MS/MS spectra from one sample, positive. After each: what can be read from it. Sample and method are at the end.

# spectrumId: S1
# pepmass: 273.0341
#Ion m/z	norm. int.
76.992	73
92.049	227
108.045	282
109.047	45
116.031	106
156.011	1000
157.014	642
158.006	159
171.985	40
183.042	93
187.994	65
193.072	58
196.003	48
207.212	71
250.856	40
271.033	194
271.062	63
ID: No confident match or formula. It comes off at 2.2 min.

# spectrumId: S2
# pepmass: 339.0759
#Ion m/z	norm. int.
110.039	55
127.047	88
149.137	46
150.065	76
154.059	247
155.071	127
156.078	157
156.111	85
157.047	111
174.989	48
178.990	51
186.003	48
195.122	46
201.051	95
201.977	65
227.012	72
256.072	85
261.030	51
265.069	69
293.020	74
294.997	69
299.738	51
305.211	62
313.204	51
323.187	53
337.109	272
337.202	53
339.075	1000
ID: Best ion formula, uncertain: C13H15N4O5S+. It comes off at 3.2 min.

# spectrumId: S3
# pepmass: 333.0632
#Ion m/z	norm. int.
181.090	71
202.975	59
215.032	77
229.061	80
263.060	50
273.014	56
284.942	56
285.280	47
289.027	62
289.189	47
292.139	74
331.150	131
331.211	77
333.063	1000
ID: Best ion formula, uncertain: C12H14N4NaO4S+. This ion alone may not settle the call. It comes off at 3.2 min.

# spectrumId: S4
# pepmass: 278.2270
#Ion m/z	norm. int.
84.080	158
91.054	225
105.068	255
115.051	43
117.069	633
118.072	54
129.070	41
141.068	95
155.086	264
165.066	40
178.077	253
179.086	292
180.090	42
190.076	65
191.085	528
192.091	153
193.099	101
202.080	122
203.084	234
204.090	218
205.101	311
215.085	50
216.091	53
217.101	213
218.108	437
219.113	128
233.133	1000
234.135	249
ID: No confident match or formula. It comes off at 4.1 min.

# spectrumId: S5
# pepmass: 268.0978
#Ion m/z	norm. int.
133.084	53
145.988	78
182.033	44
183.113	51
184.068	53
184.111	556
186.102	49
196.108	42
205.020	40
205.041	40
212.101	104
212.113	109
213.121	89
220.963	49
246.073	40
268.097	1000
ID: The ion is C16H14NO3+. This scan alone may not settle the call. (p = 0.94). It comes off at 4.5 min.
Peak formulas, by exact mass: m/z 184.111 C13H14N+ loss of C3O3 | m/z 268.097 precursor
Structure candidates for C16H15NO4 [M+H-H2O]+, most likely first: Coumarin 343, O=C(O)c1cc2cc3c4c(c2oc1=O)CCCN4CCC3 30% | none of these 70%
